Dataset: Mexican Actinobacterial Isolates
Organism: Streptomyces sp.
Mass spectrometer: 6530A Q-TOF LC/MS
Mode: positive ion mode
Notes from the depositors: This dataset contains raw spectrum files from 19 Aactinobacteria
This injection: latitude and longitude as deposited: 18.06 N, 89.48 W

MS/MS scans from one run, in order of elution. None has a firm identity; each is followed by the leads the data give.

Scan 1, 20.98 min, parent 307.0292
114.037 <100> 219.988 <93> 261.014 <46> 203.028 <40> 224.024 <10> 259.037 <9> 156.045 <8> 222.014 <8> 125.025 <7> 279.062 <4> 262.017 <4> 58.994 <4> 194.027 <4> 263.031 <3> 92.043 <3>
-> Ranked ion formulas (unconfirmed): C14H12ClN2O2S+, score 0.39.

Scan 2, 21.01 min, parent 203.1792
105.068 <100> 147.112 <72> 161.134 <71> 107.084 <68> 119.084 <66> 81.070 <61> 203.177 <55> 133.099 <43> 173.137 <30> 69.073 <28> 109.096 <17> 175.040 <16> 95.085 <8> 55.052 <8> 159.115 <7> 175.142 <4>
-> Ion formula probably C15H23+. A better scan would help confirm this.

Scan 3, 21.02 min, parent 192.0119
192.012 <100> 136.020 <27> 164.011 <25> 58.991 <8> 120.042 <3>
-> Ion C9H6NO2S+, likely [M+H]+ of C9H5NO2S; structure open.

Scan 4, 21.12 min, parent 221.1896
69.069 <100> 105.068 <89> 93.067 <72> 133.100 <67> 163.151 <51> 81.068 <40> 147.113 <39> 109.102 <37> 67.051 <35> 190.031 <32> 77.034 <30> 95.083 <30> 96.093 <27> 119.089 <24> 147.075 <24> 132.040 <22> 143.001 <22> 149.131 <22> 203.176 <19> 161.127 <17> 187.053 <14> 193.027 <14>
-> The ion is C15H25O+. Much of the strong signal is not assigned to this ion.

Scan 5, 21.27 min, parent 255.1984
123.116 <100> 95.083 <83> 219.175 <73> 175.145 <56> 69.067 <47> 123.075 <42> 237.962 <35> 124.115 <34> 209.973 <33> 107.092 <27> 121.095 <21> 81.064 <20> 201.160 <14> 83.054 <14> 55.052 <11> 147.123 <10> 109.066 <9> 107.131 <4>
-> Losses from the precursor: 2 H2O to 219.175. Fragments with one fitting formula: 121.095 C4H13N2O2+, 109.066 C7H9O+. Ranked ion formulas (unconfirmed): C15H27O3+, score 0.10.

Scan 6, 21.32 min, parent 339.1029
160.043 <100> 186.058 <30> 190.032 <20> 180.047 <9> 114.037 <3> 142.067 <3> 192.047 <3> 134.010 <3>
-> Ranked ion formulas (unconfirmed): C15H19N2O5S+, score 0.17; C12H23N2O5S2+, score 0.09.

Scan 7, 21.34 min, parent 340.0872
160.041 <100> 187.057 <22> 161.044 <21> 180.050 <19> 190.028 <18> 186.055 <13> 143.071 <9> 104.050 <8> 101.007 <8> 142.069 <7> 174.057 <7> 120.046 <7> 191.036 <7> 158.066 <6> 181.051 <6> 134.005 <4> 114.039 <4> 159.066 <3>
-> Ranked ion formulas (unconfirmed): C15H18NO6S+, score 0.22.

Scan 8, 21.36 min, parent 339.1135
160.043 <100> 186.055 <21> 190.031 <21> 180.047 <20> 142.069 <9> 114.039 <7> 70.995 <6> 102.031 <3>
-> Ranked ion formulas (unconfirmed): C14H19N4O4S+, score 0.16.

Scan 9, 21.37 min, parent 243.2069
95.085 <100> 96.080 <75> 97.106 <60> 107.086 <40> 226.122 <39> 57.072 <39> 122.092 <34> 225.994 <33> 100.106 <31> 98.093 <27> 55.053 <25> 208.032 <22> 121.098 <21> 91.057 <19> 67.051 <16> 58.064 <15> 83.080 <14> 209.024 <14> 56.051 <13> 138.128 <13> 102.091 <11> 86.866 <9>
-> Ion formula probably C13H27N2O2+. Much of the strong signal is not assigned to this ion.

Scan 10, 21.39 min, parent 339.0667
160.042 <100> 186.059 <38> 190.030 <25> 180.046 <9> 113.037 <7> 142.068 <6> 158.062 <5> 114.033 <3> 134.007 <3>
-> Ranked ion formulas (unconfirmed): C14H15N2O6S+, score 0.13.

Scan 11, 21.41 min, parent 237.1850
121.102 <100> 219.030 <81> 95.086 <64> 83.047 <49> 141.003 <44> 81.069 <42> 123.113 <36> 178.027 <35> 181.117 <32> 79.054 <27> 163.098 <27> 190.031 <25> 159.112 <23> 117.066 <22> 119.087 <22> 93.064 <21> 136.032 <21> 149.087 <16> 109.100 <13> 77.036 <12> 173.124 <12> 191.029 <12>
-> Ion C15H25O2+, likely [M+H]+ of C15H24O2; structure open. Much of the strong signal is not assigned to this ion.

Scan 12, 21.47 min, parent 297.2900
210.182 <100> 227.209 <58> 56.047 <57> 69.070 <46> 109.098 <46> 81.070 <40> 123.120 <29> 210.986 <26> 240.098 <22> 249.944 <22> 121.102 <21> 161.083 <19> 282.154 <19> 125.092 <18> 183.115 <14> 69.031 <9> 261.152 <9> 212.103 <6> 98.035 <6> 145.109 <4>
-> Fragments with one fitting formula: 69.070 C5H9+.

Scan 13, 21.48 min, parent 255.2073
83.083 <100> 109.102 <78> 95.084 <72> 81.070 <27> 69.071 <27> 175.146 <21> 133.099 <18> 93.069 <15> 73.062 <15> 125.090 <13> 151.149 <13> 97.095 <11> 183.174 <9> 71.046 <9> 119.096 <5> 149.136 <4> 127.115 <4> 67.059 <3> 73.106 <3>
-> Ion formula probably C14H27N2O2+. Confidence 0.84.
Peak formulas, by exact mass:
  m/z 183.174 C12H23O+ (loss of C2H4N2O)
  m/z 175.146 C13H19+ (loss of CH8N2O2)
  m/z 151.149 C11H19+
  m/z 133.099 C10H13+
  m/z 109.102 C8H13+
  m/z 95.084 C7H11+
  m/z 93.069 C7H9+
  m/z 81.070 C6H9+
  m/z 69.071 C5H9+

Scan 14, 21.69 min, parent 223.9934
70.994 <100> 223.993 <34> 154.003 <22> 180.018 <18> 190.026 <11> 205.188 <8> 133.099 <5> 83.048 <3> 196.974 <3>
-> Ranked ion formulas (unconfirmed): C10H7ClNOS+, score 0.44.

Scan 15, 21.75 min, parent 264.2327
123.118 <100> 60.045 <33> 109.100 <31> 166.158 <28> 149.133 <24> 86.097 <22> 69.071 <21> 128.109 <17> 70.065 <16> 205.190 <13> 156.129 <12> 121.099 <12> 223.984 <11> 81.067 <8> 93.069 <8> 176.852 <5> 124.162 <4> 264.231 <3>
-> Ion C17H30NO+, likely [M+H]+ of C17H29NO; structure open. Class: Prenol lipids. Confidence 0.72.
Chance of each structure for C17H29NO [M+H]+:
  N-[(2E,6E)-3,7,11-trimethyldodeca-2,6,10-trienyl]acetamide, CC(=O)NCC=C(C)CCC=C(C)CCC=C(C)C, p=17%
  5,9,13-trimethyltetradeca-4,8,12-trienamide, CC(C)=CCCC(C)=CCCC(C)=CCCC(N)=O, p=16%
  not listed, p=67%
Peak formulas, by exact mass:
  m/z 264.231 C17H30NO+ precursor
  m/z 166.158 C11H20N+ (loss of C6H10O)
  m/z 149.133 C11H17+
  m/z 128.109 C7H14NO+
  m/z 123.118 C9H15+
  m/z 109.100 C8H13+
  m/z 93.069 C7H9+
  m/z 86.097 C5H12N+
  m/z 70.065 C4H8N+
  m/z 69.071 C5H9+
  m/z 60.045 C2H6NO+

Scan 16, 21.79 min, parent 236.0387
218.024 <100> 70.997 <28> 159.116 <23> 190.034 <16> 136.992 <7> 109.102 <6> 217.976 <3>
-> Losses from the precursor: CH2O2 to 190.034.

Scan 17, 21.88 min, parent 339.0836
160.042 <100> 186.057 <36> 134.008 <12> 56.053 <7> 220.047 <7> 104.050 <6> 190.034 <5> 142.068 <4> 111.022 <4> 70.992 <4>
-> Ranked ion formulas (unconfirmed): C15H19N2O3S2+, score 0.30. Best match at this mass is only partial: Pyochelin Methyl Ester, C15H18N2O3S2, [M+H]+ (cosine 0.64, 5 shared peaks).

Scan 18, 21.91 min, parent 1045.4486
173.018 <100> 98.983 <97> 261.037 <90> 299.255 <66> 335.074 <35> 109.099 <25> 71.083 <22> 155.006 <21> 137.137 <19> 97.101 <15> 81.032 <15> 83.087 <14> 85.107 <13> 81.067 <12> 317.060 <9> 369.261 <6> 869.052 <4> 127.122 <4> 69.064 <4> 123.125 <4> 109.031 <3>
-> Fragments with one fitting formula: 97.101 C7H13+, 83.087 C6H11+.

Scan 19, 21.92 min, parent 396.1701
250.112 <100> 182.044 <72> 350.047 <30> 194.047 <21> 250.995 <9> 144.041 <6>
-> Ion formula probably C17H26N5O4S+. Class: Purine nucleosides. Confidence 0.72.
Peak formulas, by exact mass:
  m/z 250.112 C11H16N5S+
  m/z 144.041 C4H6N3O3+

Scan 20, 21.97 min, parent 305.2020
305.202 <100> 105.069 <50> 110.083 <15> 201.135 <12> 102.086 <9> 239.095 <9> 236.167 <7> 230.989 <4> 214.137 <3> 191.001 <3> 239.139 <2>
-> Ion C21H25N2+, likely [M+H]+ of C21H24N2; structure open. A better scan would help confirm this. Confidence 0.77.
Chance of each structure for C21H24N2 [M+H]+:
  Maritupirdine, Cc1ccc2c(c1)c1c(n2CCc2ccccc2)CCN(C)C1, p=13%
  not listed, p=87%
Peak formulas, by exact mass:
  m/z 305.202 C21H25N2+ precursor
  m/z 105.069 C8H9+

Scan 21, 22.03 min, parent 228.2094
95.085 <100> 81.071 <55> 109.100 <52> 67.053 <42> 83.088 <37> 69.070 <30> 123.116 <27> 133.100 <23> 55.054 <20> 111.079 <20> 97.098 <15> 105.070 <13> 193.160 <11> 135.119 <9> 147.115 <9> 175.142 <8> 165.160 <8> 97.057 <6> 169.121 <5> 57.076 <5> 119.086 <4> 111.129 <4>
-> Fragments with one fitting formula: 81.071 C6H9+, 69.070 C5H9+.

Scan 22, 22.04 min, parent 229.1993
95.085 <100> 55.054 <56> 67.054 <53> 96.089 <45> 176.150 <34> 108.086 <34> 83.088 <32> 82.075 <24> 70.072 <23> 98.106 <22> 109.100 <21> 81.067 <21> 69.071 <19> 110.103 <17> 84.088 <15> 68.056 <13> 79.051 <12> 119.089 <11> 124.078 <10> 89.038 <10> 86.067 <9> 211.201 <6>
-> The ion is C13H26NO2+. The selected precursor is its M+1 isotope peak.
